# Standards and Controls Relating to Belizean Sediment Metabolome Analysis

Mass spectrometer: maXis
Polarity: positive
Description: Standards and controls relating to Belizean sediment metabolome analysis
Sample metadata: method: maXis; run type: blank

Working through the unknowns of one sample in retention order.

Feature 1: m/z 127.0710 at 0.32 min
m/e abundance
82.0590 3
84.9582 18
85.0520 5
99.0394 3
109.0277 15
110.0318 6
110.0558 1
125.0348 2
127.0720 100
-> Losses from the precursor: C2H4 to 99.0394.

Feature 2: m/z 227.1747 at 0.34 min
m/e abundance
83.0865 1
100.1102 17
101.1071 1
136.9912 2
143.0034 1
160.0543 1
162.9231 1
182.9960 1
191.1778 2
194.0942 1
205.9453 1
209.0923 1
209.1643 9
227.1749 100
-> Best ion formula, uncertain: C12H23N2O2+.

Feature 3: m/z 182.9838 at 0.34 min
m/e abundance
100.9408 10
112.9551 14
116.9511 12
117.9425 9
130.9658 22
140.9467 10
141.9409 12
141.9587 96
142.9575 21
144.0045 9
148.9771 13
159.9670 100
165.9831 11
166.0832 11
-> Likely inorganic or metal-containing ion. Confidence 0.80.
